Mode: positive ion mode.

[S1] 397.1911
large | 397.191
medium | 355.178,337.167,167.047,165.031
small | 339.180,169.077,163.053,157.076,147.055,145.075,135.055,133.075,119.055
Unknown. RT 4.3 min.

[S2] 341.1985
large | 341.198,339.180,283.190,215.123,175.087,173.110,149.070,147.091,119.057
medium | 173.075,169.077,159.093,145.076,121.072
Unknown. RT 4.1 min.

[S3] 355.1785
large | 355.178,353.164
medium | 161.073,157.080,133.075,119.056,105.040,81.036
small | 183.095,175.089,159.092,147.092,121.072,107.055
Ranked ion formulas (unconfirmed): C17H28N2O4P+ 0.20. RT 4.3 min.

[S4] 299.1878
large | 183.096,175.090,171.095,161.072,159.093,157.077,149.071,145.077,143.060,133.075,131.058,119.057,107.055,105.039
Unassigned. RT 4.3 min.

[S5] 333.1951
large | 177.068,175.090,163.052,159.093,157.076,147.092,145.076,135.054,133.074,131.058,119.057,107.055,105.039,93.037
Not annotated. RT 4.0 min.

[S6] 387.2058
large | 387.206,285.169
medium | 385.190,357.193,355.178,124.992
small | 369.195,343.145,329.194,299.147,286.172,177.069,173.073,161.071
Losses from the precursor: CH4O to 355.178. RT 4.0 min.

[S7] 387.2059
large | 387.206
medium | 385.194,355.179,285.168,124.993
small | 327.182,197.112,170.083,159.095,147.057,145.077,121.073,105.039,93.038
Losses from the precursor: CH4O to 355.179. RT 4.1 min.

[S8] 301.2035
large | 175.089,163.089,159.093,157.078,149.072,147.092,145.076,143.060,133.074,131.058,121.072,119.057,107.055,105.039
No confident match or formula. RT 4.1 min.

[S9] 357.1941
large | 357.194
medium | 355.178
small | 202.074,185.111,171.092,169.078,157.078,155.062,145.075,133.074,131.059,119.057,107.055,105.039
Low-mass fragments fit 171.092 C11H11N2+. Ranked ion formulas (unconfirmed): C17H30N2O4P+ 0.49. RT 4.0 min.

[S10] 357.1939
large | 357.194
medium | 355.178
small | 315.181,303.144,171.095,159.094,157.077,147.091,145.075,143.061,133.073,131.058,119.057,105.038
Ranked ion formulas (unconfirmed): C17H30N2O4P+ 0.49. RT 4.0 min.

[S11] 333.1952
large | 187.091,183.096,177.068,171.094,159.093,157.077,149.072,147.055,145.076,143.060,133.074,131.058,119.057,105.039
Not annotated. RT 4.3 min.

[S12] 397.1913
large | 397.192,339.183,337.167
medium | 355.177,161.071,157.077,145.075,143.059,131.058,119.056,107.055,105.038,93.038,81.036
No confident match or formula. RT 4.2 min.

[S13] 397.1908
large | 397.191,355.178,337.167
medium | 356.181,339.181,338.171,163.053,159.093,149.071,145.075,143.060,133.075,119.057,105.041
Losses from the precursor: C2H2O to 355.178. RT 3.9 min.

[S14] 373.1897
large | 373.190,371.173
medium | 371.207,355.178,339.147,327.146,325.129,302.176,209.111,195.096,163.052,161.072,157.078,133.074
Losses from the precursor: H2O to 355.178, C2H6O to 327.146. RT 4.1 min.

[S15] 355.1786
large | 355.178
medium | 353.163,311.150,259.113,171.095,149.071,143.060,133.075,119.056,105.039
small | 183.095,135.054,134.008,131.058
No confident match or formula. RT 4.2 min.

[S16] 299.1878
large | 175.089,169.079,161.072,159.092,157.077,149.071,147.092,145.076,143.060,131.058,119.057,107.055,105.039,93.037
Not annotated. RT 4.2 min.

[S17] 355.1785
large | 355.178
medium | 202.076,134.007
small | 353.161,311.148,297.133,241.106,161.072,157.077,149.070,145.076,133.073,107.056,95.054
Unknown. RT 4.1 min.

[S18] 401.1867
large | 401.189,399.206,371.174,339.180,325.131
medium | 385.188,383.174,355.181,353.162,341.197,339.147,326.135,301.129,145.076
Losses from the precursor: H2O to 383.174, CH2O2 to 355.181. RT 4.0 min.

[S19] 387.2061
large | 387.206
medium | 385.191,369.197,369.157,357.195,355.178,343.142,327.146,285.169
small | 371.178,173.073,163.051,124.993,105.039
Losses from the precursor: CH2O to 357.195. RT 4.0 min.

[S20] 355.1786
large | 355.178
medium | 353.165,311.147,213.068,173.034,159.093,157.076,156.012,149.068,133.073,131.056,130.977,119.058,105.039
No confident match or formula. RT 4.2 min.

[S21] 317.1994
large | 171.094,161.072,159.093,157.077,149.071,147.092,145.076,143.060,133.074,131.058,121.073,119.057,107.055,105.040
Unknown. RT 4.1 min.

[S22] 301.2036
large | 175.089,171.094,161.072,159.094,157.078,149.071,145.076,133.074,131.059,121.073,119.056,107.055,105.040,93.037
No confident match or formula. RT 4.2 min.

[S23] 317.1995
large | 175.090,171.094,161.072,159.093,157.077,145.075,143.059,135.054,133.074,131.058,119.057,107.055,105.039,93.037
Unknown. RT 4.2 min.

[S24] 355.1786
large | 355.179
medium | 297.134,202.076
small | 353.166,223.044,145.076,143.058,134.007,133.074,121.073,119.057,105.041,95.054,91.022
No annotation. RT 4.1 min.

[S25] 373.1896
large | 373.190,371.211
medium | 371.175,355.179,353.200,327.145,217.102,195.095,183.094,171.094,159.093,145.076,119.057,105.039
Losses from the precursor: H2O to 355.179. RT 4.2 min.

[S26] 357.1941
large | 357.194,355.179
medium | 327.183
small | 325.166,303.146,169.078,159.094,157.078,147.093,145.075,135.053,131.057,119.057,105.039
Losses from the precursor: CH2O to 327.183, CH4O to 325.166. Ranked ion formulas (unconfirmed): C17H30N2O4P+ 0.67. The first would be C17H29N2O4P as [M+H]+. Under C17H30N2O4P+: main product ions: 327.183 C16H28N2O3P+, 303.146 C13H24N2O4P+. RT 4.0 min.

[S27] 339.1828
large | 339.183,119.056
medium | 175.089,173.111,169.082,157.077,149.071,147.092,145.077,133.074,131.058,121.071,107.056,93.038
No annotation. RT 4.0 min.

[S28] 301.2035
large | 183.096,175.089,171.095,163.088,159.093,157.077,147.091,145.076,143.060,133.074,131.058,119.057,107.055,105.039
Unknown. RT 4.1 min.

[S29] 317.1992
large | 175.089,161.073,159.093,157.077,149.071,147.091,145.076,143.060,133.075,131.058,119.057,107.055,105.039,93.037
No annotation. RT 4.1 min.

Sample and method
Organism or sample type: Lobophytum sp.
Instrument: maXis
Run details: material: soft coral extract
Dataset: Soft Coral Lobophytum in Sabang Island 2020
Tags: Soft Coral, Diterpene, Cembranoids
Accession: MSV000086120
